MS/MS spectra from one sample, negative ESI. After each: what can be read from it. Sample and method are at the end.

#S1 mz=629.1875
strong (>30%): 300.027 [C15H8O7-•] 629.187 [C31H33O14- precursor] 271.025 301.034
medium (5-30%): 255.030 243.029 [C13H7O5-] 151.003 463.088 [C21H19O12-] 272.029 59.012 226.027 197.044
weak (<5%): 178.998 254.022 227.034 [C13H7O4-] 121.028 96.959 163.003
Call: Tentatively Cypellogin A, CC(C)(O)C1CC=C(C(=O)OCC2OC(Oc3c(-c4ccc(O)c(O)c4)oc4cc(O)cc(O)c4c3=O)C(O)C(O)C2O)CC1 or a related isomer (C31H34O14, [M-H]-). Estimated probability 0.63. CE 27.5.
Chance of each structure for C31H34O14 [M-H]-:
  Cypellogin A, CC(C)(O)C1CC=C(C(=O)OCC2OC(Oc3c(-c4ccc(O)c(O)c4)oc4cc(O)cc(O)c4c3=O)C(O)C(O)C2O)CC1 (0.63)
  something else (0.37)

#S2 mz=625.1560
strong (>30%): 462.095 [C25H18O9-•] 463.103 [C25H19O9-] 296.069 [C17H12O5-•] 324.064 [C18H12O6-•]
medium (5-30%): 279.066 [C17H11O4-] 278.058 [C17H10O4-•] 125.023 625.156 [C31H29O14- precursor] 161.024 487.125 [C24H23O11-] 294.053 [C17H10O5-•] 325.070 464.106 319.061 [C19H11O5-] 281.046 [C16H9O5-] 475.102 307.061 [C18H11O5-] 349.071 [C20H13O6-]
Call: Tentative composition C31H29O14-. Estimated probability 0.60. CE 27.5.

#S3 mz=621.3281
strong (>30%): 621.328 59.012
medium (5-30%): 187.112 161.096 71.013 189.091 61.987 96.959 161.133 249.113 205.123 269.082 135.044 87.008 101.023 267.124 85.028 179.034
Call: No formula scored well. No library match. CE 27.5.

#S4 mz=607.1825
strong (>30%): 445.129 [C26H21O7-] 427.118 [C26H19O6-] 347.056 [C20H11O6-] 348.063 61.987 329.045 215.071 [C13H11O3-]
medium (5-30%): 211.039 [C13H7O3-] 330.053 200.047 [C12H8O3-•] 161.024 446.133 607.181 [C32H31O12- precursor] 428.122 331.060 346.047 175.039 59.012
Call: Tentative composition C32H31O12-. Estimated probability 0.70. CE 27.5.

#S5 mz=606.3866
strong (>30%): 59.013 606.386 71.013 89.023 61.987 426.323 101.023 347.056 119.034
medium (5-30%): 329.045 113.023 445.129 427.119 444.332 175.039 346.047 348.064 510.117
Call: Precursor loses C6H12O6 to 426.323. No formula scored well. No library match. CE 27.5.

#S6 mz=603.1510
strong (>30%): 441.098 [C26H17O7-]
medium (5-30%): 423.087 [C26H15O6-] 239.071 [C15H11O3-] 161.024 383.056 345.040 398.077 442.102 395.094 380.068 397.109 [C25H17O5-] 377.081 [C25H13O4-] 279.066 [C17H11O4-] 379.061 397.069 224.047 355.060 346.047
Call: Tentative composition C32H27O12-. Estimated probability 0.70. CE 27.5.

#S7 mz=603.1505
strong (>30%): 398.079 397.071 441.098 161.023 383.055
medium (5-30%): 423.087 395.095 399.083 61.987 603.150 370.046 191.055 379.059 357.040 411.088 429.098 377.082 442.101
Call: Ion formula C32H27O12-; adduct and structure open. CE 27.5.

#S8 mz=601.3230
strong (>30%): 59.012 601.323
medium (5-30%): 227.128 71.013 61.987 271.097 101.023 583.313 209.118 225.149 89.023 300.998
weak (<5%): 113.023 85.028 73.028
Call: Tentative composition C30H49O12-. This spectrum alone may not be enough to confirm it. CE 27.5.

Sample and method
Species named by the depositors: Carya illinoinensis
Acquired on: Q Exactive
Project: Reference metabolome of Carya illinoinensis, several tissues, redundant spectra removed
